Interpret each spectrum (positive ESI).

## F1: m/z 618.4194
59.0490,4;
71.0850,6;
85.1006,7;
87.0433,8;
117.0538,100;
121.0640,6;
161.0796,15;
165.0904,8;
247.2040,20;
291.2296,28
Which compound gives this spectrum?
[M+NH4]+ of C32H56O10; a weak lead is CCCCCCCCCc1ccc(OCCOCCOCCOCCOCCOCCOCCOCC(=O)OC)cc1 or something close to it. Class: Phenol ethers. Estimated probability 0.53. RT = 10.2 min.
Chance of each structure for C32H56O10 [M+NH4]+: CCCCCCCCCc1ccc(OCCOCCOCCOCCOCCOCCOCCOCC(=O)OC)cc1: 0.35 | CCCCCCCCCc1ccc(OCCOCCOCCOCCOCCOCCOCCOCCC(=O)O)cc1: 0.07 | other: 0.58
Assigned peaks: m/z 291.2296 C19H31O2+ | m/z 247.2040 C17H27O+ | m/z 165.0904 C10H13O2+ | m/z 161.0796 C7H13O4+ | m/z 121.0640 C8H9O+ | m/z 117.0538 C5H9O3+ | m/z 87.0433 C4H7O2+ | m/z 85.1006 C6H13+ | m/z 71.0850 C5H11+ | m/z 59.0490 C3H7O+

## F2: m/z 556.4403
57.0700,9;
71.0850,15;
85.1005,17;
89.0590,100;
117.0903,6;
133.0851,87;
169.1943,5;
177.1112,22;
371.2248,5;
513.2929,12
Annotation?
[M+NH4]+ of C28H58O9; a weak lead is Octaethylene glycol monododecyl ether, CCCCCCCCCCCCOCCOCCOCCOCCOCCOCCOCCOCCO or something close to it. Estimated probability 0.56. RT = 10.1 min.
Chance of each structure for C28H58O9 [M+NH4]+: Octaethylene glycol monododecyl ether, CCCCCCCCCCCCOCCOCCOCCOCCOCCOCCOCCOCCO: 0.56 | other: 0.44
Assigned peaks: m/z 371.2248 C16H35O9+ | m/z 177.1112 C8H17O4+ | m/z 169.1943 C12H25+ | m/z 133.0851 C6H13O3+ | m/z 117.0903 C6H13O2+ | m/z 89.0590 C4H9O2+ | m/z 85.1005 C6H13+ | m/z 71.0850 C5H11+ | m/z 57.0700 C4H9+

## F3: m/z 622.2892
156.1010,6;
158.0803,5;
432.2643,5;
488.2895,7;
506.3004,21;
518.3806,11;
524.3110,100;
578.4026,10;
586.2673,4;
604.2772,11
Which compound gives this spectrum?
Losses from the precursor: H2O to 604.2772, H3PO4 to 524.3110. Low-mass fragments fit 158.0803 C7H12NO3+, 156.1010 C8H14NO2+. RT = 9.3 min

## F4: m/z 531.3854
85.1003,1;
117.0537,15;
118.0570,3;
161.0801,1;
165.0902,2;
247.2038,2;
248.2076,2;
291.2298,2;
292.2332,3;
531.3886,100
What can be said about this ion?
Low-mass fragments fit 165.0902 C10H13O2+, 161.0801 C7H13O4+, 117.0537 C5H9O3+, 85.1003 C6H13+. RT = 10.3 min

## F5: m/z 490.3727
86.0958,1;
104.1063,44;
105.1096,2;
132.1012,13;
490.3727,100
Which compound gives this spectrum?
Likely LDGCC 16:0, CCCCCCCCCCCCCCCC(=O)OCC(O)COC(OCC[N+](C)(C)C)C(=O)[O-] or a close isomer (C26H51NO7, [M+H]+). Estimated probability 0.84. RT = 9.2 min.
Chance of each structure for C26H51NO7 [M+H]+: LDGCC 16:0, CCCCCCCCCCCCCCCC(=O)OCC(O)COC(OCC[N+](C)(C)C)C(=O)[O-]: 0.84 | other: 0.16
Assigned peaks: m/z 490.3727 C26H52NO7+ (precursor) | m/z 132.1012 C6H14NO2+ | m/z 104.1063 C5H14NO+

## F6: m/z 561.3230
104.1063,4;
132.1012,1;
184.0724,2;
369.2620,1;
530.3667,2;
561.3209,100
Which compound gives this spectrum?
Low-mass fragments fit 132.1012 C6H14NO2+, 104.1063 C5H14NO+. Often a marker: 104.1063 (choline); isomers are possible. RT = 9.2 min

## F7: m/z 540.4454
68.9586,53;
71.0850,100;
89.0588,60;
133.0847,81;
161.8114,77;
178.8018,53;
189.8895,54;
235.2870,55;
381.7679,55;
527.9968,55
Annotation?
Tentative composition C28H62NO8+. RT = 10.5 min

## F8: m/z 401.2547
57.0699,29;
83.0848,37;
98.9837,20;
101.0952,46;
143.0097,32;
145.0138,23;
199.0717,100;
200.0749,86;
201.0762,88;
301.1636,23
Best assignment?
Low-mass fragments fit 101.0952 C6H13O+, 83.0848 C6H11+, 57.0699 C4H9+. RT = 9.6 min

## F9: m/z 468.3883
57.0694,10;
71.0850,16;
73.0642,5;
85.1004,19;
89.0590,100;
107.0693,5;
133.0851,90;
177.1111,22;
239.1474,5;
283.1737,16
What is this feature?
Ion C24H54NO7+, likely [M+NH4]+ of C24H50O7; structure open. Class: Organooxygen compounds. Estimated probability 0.81. RT = 10.1 min.
Chance of each structure for C24H50O7 [M+NH4]+: Hexaethylene glycol monododecyl ether, CCCCCCCCCCCCOCCOCCOCCOCCOCCOCCO: 0.38 | CCCCCCCCCCC(C)OCCOCCOCCOCCOCCOCCO (in silico): 0.05 | other: 0.57
Assigned peaks: m/z 283.1737 C12H27O7+ | m/z 239.1474 C10H23O6+ | m/z 107.0693 C4H11O3+ | m/z 85.1004 C6H13+ | m/z 73.0642 C4H9O+ | m/z 71.0850 C5H11+ | m/z 57.0694 C4H9+

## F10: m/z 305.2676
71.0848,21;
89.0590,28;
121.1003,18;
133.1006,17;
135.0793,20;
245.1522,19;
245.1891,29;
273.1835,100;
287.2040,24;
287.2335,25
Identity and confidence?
Tentative composition C17H37O4+. RT = 9.8 min

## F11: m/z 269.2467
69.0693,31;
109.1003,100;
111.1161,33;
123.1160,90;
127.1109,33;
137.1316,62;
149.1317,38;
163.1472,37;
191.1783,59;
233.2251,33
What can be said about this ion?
Ion C17H33O2+, likely [M+H]+ of C17H32O2; structure open. Estimated probability 0.81. RT = 9.7 min.
Chance of each structure for C17H32O2 [M+H]+: CC(O)CC1C(C)(O)CCC2C(C)(C)CCCC21C: 0.12 | CC1CC(C)(C)C2CCC(C)(O)C(CCO)C2(C)C1: 0.03 | other: 0.85
Assigned peaks: m/z 233.2251 C17H29+ (loss of 2 H2O) | m/z 191.1783 C14H23+ (loss of C3H10O2) | m/z 137.1316 C10H17+ | m/z 127.1109 C8H15O+ | m/z 123.1160 C9H15+ | m/z 111.1161 C8H15+ | m/z 109.1003 C8H13+ | m/z 69.0693 C5H9+

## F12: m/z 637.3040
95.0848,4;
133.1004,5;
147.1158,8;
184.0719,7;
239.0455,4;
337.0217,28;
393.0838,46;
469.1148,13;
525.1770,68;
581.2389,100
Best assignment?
Tentatively CC(C)(C)c1ccc(OP2(=O)OCC3(CO2)COP(=O)(Oc2ccc(C(C)(C)C)cc2C(C)(C)C)OC3)c(C(C)(C)C)c1 (C33H50O8P2, [M+H]+). This scan alone may not settle the call. Estimated probability 0.60. RT = 10.5 min.
Chance of each structure for C33H50O8P2 [M+H]+: CC(C)(C)c1ccc(OP2(=O)OCC3(CO2)COP(=O)(Oc2ccc(C(C)(C)C)cc2C(C)(C)C)OC3)c(C(C)(C)C)c1: 0.60 | other: 0.40
Assigned peaks: m/z 581.2389 C29H43O8P2+ (loss of C4H8) | m/z 525.1770 C25H35O8P2+ | m/z 469.1148 C21H27O8P2+ | m/z 393.0838 C15H23O8P2+ | m/z 337.0217 C11H15O8P2+ | m/z 239.0455 C11H12O4P+ | m/z 147.1158 C11H15+ | m/z 133.1004 C10H13+ | m/z 95.0848 C7H11+

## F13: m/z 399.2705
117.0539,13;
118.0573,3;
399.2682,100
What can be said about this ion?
Ion C20H40NaO6+, likely [M+Na]+ of C20H40O6; structure open. This ion alone may not settle the call. Estimated probability 0.89. RT = 10.4 min.
Assigned peaks: m/z 399.2682 C20H40NaO6+ (precursor) | m/z 117.0539 C5H9O3+

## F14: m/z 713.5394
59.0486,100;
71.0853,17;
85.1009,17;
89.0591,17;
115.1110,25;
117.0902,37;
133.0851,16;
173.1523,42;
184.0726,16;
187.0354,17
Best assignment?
Tentative composition C37H77O12+. Estimated probability 0.58. RT = 10.5 min.
Chance of each structure for C37H76O12 [M+H]+: CCCCOCC(C)OCC(C)OCC(C)OCC(C)OCC(C)OCC(C)OCC(C)OCC(C)OCC(C)OCC(C)OCC(C)O: 0.19 | CCCCOC(C)COC(C)COC(C)COC(C)COC(C)COC(C)COC(C)COC(C)COC(C)COC(C)COC(C)CO: 0.10 | other: 0.71
Assigned peaks: m/z 184.0726 C9H12O4+• | m/z 173.1523 C10H21O2+ | m/z 133.0851 C6H13O3+ | m/z 117.0902 C6H13O2+ | m/z 115.1110 C7H15O+ | m/z 89.0591 C4H9O2+ | m/z 85.1009 C6H13+ | m/z 71.0853 C5H11+ | m/z 59.0486 C3H7O+

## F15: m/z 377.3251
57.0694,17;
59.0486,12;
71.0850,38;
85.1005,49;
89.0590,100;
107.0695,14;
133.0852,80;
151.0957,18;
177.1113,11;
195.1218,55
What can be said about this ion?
[M+H]+ of C21H44O5; a weak lead is 2-[2-[2-(2-tridecoxyethoxy)ethoxy]ethoxy]ethanol, CCCCCCCCCCCCCOCCOCCOCCOCCO or something close to it. Class: Organooxygen compounds. Estimated probability 0.57. RT = 10.4 min.
Chance of each structure for C21H44O5 [M+H]+: 2-[2-[2-(2-tridecoxyethoxy)ethoxy]ethoxy]ethanol, CCCCCCCCCCCCCOCCOCCOCCOCCO: 0.57 | other: 0.43
Assigned peaks: m/z 195.1218 C8H19O5+ | m/z 151.0957 C6H15O4+ | m/z 107.0695 C4H11O3+ | m/z 85.1005 C6H13+ | m/z 71.0850 C5H11+ | m/z 59.0486 C3H7O+ | m/z 57.0694 C4H9+

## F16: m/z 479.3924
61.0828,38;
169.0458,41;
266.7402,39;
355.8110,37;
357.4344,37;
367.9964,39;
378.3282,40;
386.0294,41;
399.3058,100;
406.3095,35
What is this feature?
The ion is C26H55O7+. This scan alone may not settle the call. RT = 10.6 min

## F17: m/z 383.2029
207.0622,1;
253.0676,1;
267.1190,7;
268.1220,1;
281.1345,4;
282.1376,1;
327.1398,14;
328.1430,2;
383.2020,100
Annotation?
Likely Tributyl citrate, CCCCOC(=O)CC(O)(CC(=O)OCCCC)C(=O)OCCCC (C18H32O7, [M+Na]+). Class: Carboxylic acids and derivatives. Estimated probability 0.86. RT = 9.7 min.
Chance of each structure for C18H32O7 [M+Na]+: Tributyl citrate, CCCCOC(=O)CC(O)(CC(=O)OCCCC)C(=O)OCCCC: 0.86 | tris(2-methylpropyl) 2-hydroxypropane-1,2,3-tricarboxylate, CC(C)COC(=O)CC(O)(CC(=O)OCC(C)C)C(=O)OCC(C)C: 0.06 | other: 0.08
Assigned peaks: m/z 383.2020 C18H32NaO7+ (precursor) | m/z 327.1398 C14H24NaO7+ (loss of C4H8) | m/z 281.1345 C13H22NaO5+ | m/z 267.1190 C12H20NaO5+

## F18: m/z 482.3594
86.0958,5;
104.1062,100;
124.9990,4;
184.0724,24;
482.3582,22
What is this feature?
Likely the lipid LPC O-16:0 (C24H52NO6P, [M+H]+). Estimated probability 0.84. RT = 9.5 min.
Assigned peaks: m/z 482.3582 C24H53NO6P+ (precursor) | m/z 184.0724 C5H15NO4P+ | m/z 104.1062 C5H14NO+ | m/z 86.0958 C5H12N+

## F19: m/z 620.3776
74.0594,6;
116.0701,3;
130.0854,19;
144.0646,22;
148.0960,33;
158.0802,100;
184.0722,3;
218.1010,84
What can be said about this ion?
Ranked ion formulas (unconfirmed): C34H54NO9+ (score 0.82, explains 98%). If C34H54NO9+: assigned ions: 218.1010 C9H16NO5+, 158.0802 C7H12NO3+. RT = 9.2 min

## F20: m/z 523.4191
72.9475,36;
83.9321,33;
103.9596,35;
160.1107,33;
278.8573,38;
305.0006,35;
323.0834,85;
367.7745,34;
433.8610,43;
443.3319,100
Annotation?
Tentative composition C28H59O8+. This scan alone may not settle the call. RT = 10.5 min

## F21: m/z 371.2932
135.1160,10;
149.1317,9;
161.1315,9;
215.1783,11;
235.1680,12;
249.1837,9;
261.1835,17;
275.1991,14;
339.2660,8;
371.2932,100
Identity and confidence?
Likely Methyl Deoxycholate, COC(=O)CCC(C)C1CCC2C3CCC4CC(O)CCC4(C)C3CC(O)C12C or a close isomer (C25H42O4, [M+H-2H2O]+). Class: Steroids and steroid derivatives. Estimated probability 0.72. RT = 9.5 min.
Chance of each structure for C25H42O4 [M+H-2H2O]+: Methyl Deoxycholate, COC(=O)CCC(C)C1CCC2C3CCC4CC(O)CCC4(C)C3CC(O)C12C: 0.12 | COC(=O)CCC(C)C1CCC2C3C(O)CC4CC(O)CCC4(C)C3CCC12C: 0.04 | other: 0.84
Assigned peaks: m/z 371.2932 C25H39O2+ (precursor) | m/z 339.2660 C24H35O+ (loss of CH4O) | m/z 275.1991 C18H27O2+ (loss of C7H12) | m/z 261.1835 C17H25O2+ | m/z 249.1837 C16H25O2+ | m/z 235.1680 C15H23O2+ | m/z 215.1783 C16H23+ | m/z 161.1315 C12H17+ | m/z 149.1317 C11H17+ | m/z 135.1160 C10H15+

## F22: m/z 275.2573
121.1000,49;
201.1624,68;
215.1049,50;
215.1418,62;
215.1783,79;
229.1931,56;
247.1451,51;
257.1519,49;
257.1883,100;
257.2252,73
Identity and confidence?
The ion is C16H35O3+. This scan alone may not settle the call. RT = 10.2 min

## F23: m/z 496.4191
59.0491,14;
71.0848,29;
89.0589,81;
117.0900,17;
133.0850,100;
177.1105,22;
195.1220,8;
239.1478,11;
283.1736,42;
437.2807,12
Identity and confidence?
[M+NH4]+ of C26H54O7; a weak lead is 3,6,9,12,15,18-Hexaoxadotriacontan-1-ol, CCCCCCCCCCCCCCOCCOCCOCCOCCOCCOCCO or something close to it. Estimated probability 0.51. RT = 10.6 min.
Chance of each structure for C26H54O7 [M+NH4]+: 3,6,9,12,15,18-Hexaoxadotriacontan-1-ol, CCCCCCCCCCCCCCOCCOCCOCCOCCOCCOCCO: 0.34 | CCCCCCCCCCCCCOCC(C)OCCOCCOCCOCCOCCO (in silico): 0.03 | CCCCCCCCCCCCC(C)OCCOCCOCCOCCOCCOCCO (in silico): 0.03 | other: 0.60
Assigned peaks: m/z 283.1736 C12H27O7+ | m/z 239.1478 C10H23O6+ | m/z 195.1220 C8H19O5+ | m/z 117.0900 C6H13O2+ | m/z 71.0848 C5H11+ | m/z 59.0491 C3H7O+

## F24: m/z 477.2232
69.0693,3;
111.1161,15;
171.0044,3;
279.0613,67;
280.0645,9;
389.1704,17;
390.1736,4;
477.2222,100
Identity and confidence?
[M+Na]+ of C27H34O6; a weak lead is CC(C)C(=O)OCC(C)(C)C(OC(=O)c1ccccc1C(=O)OCc1ccccc1)C(C)C or something close to it. Class: Benzene and substituted derivatives. Estimated probability 0.56. RT = 10.4 min.
Chance of each structure for C27H34O6 [M+Na]+: CC(C)C(=O)OCC(C)(C)C(OC(=O)c1ccccc1C(=O)OCc1ccccc1)C(C)C: 0.56 | CCCC(=O)OCC(C)(C)C(OC(=O)c1ccccc1C(=O)OCc1ccccc1)C(C)C: 0.08 | CC(C)C(=O)OC(C(C)C)C(C)(C)COC(=O)c1ccccc1C(=O)OCc1ccccc1 (in silico): 0.03 | other: 0.33
Assigned peaks: m/z 477.2222 C27H34NaO6+ (precursor) | m/z 389.1704 C23H26NaO4+ (loss of C4H8O2) | m/z 279.0613 C15H12NaO4+ | m/z 111.1161 C8H15+ | m/z 69.0693 C5H9+

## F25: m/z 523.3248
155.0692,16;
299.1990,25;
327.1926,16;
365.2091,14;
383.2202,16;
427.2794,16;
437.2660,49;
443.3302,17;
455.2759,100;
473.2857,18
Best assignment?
Ion C29H47O8+, likely [M+H]+ of C29H46O8; structure open. Estimated probability 0.87. RT = 10.5 min.
Assigned peaks: m/z 473.2857 C28H41O6+ (loss of CH6O2) | m/z 455.2759 C28H39O5+ (loss of CH8O3) | m/z 437.2660 C28H37O4+ (loss of CH10O4) | m/z 299.1990 C20H27O2+ | m/z 155.0692 C8H11O3+

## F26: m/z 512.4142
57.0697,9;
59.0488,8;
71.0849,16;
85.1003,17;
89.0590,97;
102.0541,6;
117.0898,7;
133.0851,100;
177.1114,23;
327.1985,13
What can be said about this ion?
[M+NH4]+ of C26H54O8; a weak lead is Dodecylheptaglycol, CCCCCCCCCCCCOCCOCCOCCOCCOCCOCCOCCO or something close to it. Class: Organooxygen compounds. Estimated probability 0.67. RT = 10.2 min.
Chance of each structure for C26H54O8 [M+NH4]+: Dodecylheptaglycol, CCCCCCCCCCCCOCCOCCOCCOCCOCCOCCOCCO: 0.67 | other: 0.33
Assigned peaks: m/z 327.1985 C14H31O8+ | m/z 177.1114 C8H17O4+ | m/z 133.0851 C6H13O3+ | m/z 117.0898 C6H13O2+ | m/z 89.0590 C4H9O2+ | m/z 85.1003 C6H13+ | m/z 71.0849 C5H11+ | m/z 59.0488 C3H7O+ | m/z 57.0697 C4H9+

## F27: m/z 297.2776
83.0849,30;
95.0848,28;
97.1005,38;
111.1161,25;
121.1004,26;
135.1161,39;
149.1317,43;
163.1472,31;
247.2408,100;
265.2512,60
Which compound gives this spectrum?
Ion C19H37O2+, likely [M+H]+ of C19H36O2; structure open. Class: Fatty Acyls. Estimated probability 0.83. RT = 10.6 min.
Assigned peaks: m/z 265.2512 C18H33O+ (loss of CH4O) | m/z 247.2408 C18H31+ (loss of CH6O2) | m/z 163.1472 C12H19+ | m/z 149.1317 C11H17+ | m/z 135.1161 C10H15+ | m/z 121.1004 C9H13+ | m/z 111.1161 C8H15+ | m/z 97.1005 C7H13+ | m/z 95.0848 C7H11+ | m/z 83.0849 C6H11+

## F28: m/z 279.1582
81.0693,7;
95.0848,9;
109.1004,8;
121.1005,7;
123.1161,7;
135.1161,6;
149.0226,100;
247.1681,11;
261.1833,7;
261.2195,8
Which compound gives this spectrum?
Ion C16H23O4+, likely [M+H]+ of C16H22O4; structure open. Estimated probability 1.00. RT = 9.7 min.
Chance of each structure for C16H22O4 [M+H]+: Dibutyl phthalate, CCCCOC(=O)c1ccccc1C(=O)OCCCC: 0.22 | Diisobutyl phthalate, CC(C)COC(=O)c1ccccc1C(=O)OCC(C)C: 0.07 | MEHP, CCCCC(CC)COC(=O)c1ccccc1C(=O)O: 0.07 | Octyl hydrogen phthalate, CCCCCCCCOC(=O)c1ccccc1C(=O)O: 0.05 | other: 0.59
Assigned peaks: m/z 149.0226 C8H5O3+ | m/z 135.1161 C10H15+ | m/z 123.1161 C9H15+ | m/z 121.1005 C9H13+ | m/z 109.1004 C8H13+ | m/z 95.0848 C7H11+ | m/z 81.0693 C6H9+

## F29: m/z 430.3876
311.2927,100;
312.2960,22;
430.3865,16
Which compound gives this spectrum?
Tentative composition C25H52NO4+. Estimated probability 0.80. RT = 9.5 min.
Chance of each structure: bis(2-hydroxyethyl)-methyl-(2-octadecanoyloxyethyl)azanium, CCCCCCCCCCCCCCCCCC(=O)OCC[N+](C)(CCO)CCO as [M]+: 0.23 | 2-(2-prop-2-enoxyethoxy)ethyl octadecanoate, C=CCOCCOCCOC(=O)CCCCCCCCCCCCCCCCC as [M+NH4]+: 0.07 | other: 0.70
Assigned peaks: m/z 430.3865 C25H52NO4+ (precursor) | m/z 311.2927 C20H39O2+

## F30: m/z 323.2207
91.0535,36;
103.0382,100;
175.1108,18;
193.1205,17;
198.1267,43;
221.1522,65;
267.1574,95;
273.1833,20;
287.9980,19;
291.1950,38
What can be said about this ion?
Losses from the precursor: C4H8 to 267.1574. Ranked ion formulas (unconfirmed): C19H31O4+ (score 0.91, explains 58%). The first would be C19H30O4 as [M+H]+. If C19H31O4+: assigned ions: 273.1833 C18H25O2+, 267.1574 C15H23O4+, 221.1522 C14H21O2+, 193.1205 C12H17O2+, 175.1108 C12H15O+, 103.0382 C4H7O3+, 91.0535 C7H7+. RT = 9.4 min

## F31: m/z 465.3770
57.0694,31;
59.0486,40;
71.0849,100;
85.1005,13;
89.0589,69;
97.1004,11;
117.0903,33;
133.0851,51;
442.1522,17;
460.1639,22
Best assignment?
[M+H]+ of C25H52O7; a weak lead is CCCCCCCCCCCCCOCCOCCOCCOCCOCCOCCO or something close to it. Class: Organooxygen compounds. Estimated probability 0.51. RT = 10.4 min.
Chance of each structure for C25H52O7 [M+H]+: CCCCCCCCCCCCCOCCOCCOCCOCCOCCOCCO: 0.20 | CCCCCCCCCCCCOCC(C)OCCOCCOCCOCCOCCO (in silico): 0.04 | other: 0.76
Assigned peaks: m/z 117.0903 C6H13O2+ | m/z 97.1004 C7H13+ | m/z 85.1005 C6H13+ | m/z 71.0849 C5H11+ | m/z 59.0486 C3H7O+ | m/z 57.0694 C4H9+

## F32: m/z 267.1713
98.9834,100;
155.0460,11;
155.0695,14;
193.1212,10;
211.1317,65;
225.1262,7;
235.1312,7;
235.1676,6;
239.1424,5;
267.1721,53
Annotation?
Likely Tributyl phosphate, CCCCOP(=O)(OCCCC)OCCCC (C12H27O4P, [M+H]+). Class: Organic phosphoric acids and derivatives. Estimated probability 0.72. RT = 9.3 min.
Chance of each structure for C12H27O4P [M+H]+: Tributyl phosphate, CCCCOP(=O)(OCCCC)OCCCC: 0.72 | Triisobutyl phosphate, CC(C)COP(=O)(OCC(C)C)OCC(C)C: 0.06 | tritert-butyl phosphate, CC(C)(C)OP(=O)(OC(C)(C)C)OC(C)(C)C: 0.03 | other: 0.19
Assigned peaks: m/z 267.1721 C12H28O4P+ (precursor) | m/z 155.0460 C4H12O4P+ | m/z 98.9834 H4O4P+

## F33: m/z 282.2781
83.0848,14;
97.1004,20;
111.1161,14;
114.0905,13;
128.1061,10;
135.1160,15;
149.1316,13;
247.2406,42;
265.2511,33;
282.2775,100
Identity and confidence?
A weak lead: FA 18:1 amide, C18H35NO, [M+H]+. Estimated probability 0.51. RT = 10.6 min.
Assigned peaks: m/z 282.2775 C18H36NO+ (precursor) | m/z 265.2511 C18H33O+ (loss of NH3) | m/z 247.2406 C18H31+ (loss of H2O + NH3) | m/z 149.1316 C11H17+ | m/z 135.1160 C10H15+ | m/z 128.1061 C7H14NO+ | m/z 114.0905 C6H12NO+ | m/z 111.1161 C8H15+ | m/z 97.1004 C7H13+ | m/z 83.0848 C6H11+

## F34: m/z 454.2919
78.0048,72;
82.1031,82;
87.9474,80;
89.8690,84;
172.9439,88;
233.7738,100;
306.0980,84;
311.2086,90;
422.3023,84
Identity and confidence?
Tentative composition C21H45NO7P+. RT = 9.2 min

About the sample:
Source given for the study: environmental samples
Acquired on: LTQ Orbitrap Elite
Run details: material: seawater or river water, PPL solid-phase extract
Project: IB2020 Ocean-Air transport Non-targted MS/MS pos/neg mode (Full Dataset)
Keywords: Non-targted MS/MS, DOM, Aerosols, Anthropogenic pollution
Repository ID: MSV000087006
